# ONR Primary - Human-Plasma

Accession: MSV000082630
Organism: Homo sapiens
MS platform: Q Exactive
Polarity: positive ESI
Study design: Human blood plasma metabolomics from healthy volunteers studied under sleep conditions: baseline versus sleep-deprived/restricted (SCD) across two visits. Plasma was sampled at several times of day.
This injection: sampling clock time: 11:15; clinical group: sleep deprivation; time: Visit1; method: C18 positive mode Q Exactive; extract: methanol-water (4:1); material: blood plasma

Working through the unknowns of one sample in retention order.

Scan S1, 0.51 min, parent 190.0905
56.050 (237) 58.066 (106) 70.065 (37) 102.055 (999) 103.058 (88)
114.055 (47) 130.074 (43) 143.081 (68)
[M+H]+ of C7H12N2O4; best candidate, uncertain: 2-[3-(carboxymethyl)imidazolidin-1-yl]acetic acid, O=C(O)CN1CCN(CC(=O)O)C1. Class: Carboxylic acids and derivatives. What was isolated is the M+1 isotope of that ion. Confidence 0.54.

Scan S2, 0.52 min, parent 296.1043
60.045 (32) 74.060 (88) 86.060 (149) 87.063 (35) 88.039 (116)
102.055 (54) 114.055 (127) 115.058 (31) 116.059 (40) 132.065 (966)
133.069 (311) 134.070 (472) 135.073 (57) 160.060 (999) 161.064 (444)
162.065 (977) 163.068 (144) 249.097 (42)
Fragments with one fitting formula: 132.065 C5H10NO3+, 114.055 C5H8NO2+, 102.055 C4H8NO2+, 88.039 C3H6NO2+, 86.060 C4H8NO+, 74.060 C3H8NO+. Formula: undetermined. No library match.

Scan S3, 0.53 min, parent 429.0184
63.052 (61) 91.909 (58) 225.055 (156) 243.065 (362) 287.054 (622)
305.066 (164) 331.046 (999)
Formula candidates: C13H18ClN2O8S2+ 0.24. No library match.

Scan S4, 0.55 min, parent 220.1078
72.045 (56)(C3H6NO+ (C8H8N2O lost)) 82.065 (196)(C5H8N+ (C6H6N2O2 lost)) 85.065 (50)(C5H9O+ (C6H5N3O lost)) 90.055 (999)(C3H8NO2+ (C8H6N2 lost)) 94.065 (149)(C6H8N+ (C5H6N2O2 lost))
95.060 (654)(C5H7N2+ (C6H7NO2 lost)) 98.024 (46)(C4H4NO2+ (C7H10N2 lost)) 103.075 (64)(C5H11O2+ (C6H3N3 lost)) 116.034 (194) 124.076 (140)(C7H10NO+ (C4H4N2O lost))
130.065 (50)(C9H8N+ (C2H6N2O2 lost)) 132.081 (55)(C9H10N+ (C2H4N2O2 lost)) 132.102 (39) 142.086 (45)(C7H12NO2+ (C4H2N2 lost)) 157.077 (46)
158.060 (202)(C10H8NO+ (CH6N2O lost)) 159.092 (39) 173.038 (58) 175.087 (505)(C10H11N2O+ (CH3NO lost)) 176.118 (740)(C10H14N3+ (CO2 lost))
184.097 (220) 202.107 (346)
C11H14N3O2+; most likely C11H13N3O2 as [M+H]+. No structure assigned. Confidence 0.79.

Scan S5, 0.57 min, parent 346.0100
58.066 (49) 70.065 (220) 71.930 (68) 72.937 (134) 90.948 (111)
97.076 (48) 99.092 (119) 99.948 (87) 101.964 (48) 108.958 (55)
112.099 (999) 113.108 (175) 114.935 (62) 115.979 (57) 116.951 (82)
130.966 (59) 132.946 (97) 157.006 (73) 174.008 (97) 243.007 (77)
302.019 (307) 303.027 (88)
Reads as iron adduct ion (FeC10H14N2O8+). Confidence 0.61.

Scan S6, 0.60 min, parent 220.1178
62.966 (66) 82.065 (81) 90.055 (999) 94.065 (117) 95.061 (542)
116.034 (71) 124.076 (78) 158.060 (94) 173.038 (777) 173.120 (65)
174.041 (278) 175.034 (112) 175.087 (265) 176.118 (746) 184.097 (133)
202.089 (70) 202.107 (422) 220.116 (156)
Likely pantothenic acid, CC(C)(CO)C(O)C(=O)NCCC(=O)O (C9H17NO5, [M+H]+). Much of the strong signal is not assigned to this ion.

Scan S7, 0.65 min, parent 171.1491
55.055 (69)(C4H7+ (C5H12N2O lost)) 56.965 (45) 69.899 (49) 72.045 (651)(C3H6NO+ (C6H13N lost)) 83.086 (128)(C6H11+ (C3H8N2O lost))
89.071 (950)(C3H9N2O+ (C6H10 lost)) 99.091 (52)(C5H11N2+ (C4H8O lost)) 124.087 (90) 125.961 (69) 130.007 (58)
130.967 (90) 143.081 (267) 148.018 (85) 148.977 (223) 149.814 (67)
161.076 (62) 171.149 (999)(C9H19N2O+ (precursor))
[M+H]+ of C9H18N2O; best candidate, uncertain: 3-Cyclohexyl-1,1-dimethylurea, CN(C)C(=O)NC1CCCCC1. Confidence 0.54.
Chance of each structure for C9H18N2O [M+H]+: 3-Cyclohexyl-1,1-dimethylurea, CN(C)C(=O)NC1CCCCC1 54% | not listed 46%

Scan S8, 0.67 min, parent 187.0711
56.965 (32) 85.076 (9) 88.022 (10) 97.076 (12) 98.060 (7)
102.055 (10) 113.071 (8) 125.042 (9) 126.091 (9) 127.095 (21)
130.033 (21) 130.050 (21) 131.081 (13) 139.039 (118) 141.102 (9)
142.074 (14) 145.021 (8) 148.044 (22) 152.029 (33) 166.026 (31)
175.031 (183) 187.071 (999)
Composition C7H11N2O4+; not identified further. Another ion of the same compound would help confirm this.

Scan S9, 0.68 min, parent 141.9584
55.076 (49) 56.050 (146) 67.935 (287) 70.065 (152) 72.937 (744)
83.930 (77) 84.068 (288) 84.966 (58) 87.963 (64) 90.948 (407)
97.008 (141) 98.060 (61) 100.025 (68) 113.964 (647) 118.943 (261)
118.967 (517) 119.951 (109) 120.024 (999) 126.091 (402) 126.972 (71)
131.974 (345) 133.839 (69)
Likely inorganic or metal-containing ion. Confidence 0.80.

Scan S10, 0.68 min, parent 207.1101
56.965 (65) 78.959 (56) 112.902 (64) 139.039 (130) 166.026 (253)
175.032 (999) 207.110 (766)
Composition C9H16N2NaO2+; not identified further. Another ion of the same compound would help confirm this. Much of the strong signal is not assigned to this ion.

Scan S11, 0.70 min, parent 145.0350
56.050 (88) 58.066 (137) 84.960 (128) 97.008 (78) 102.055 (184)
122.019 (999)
Formula: undetermined. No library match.

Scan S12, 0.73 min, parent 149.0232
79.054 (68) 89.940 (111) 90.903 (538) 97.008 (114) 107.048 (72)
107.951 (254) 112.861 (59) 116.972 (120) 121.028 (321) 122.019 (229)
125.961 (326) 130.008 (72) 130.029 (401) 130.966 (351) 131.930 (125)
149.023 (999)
Likely inorganic or metal-containing ion. Confidence 0.80.

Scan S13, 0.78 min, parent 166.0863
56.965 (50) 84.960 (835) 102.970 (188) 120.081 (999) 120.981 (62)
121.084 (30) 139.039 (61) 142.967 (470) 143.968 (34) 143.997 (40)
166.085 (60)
Likely Phenylalanine, NC(Cc1ccccc1)C(=O)O (C9H11NO2, [M+H]+). Much of the strong signal is not assigned to this ion.

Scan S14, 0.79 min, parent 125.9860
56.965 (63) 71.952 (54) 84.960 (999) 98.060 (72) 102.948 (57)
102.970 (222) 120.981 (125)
Reads as calcium adduct ion (CaC3H4NO2+). Confidence 0.65.

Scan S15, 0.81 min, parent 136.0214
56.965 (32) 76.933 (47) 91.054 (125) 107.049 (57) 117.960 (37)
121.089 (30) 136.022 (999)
Likely inorganic or metal-containing ion. This scan alone may not settle the call. Confidence 0.78.
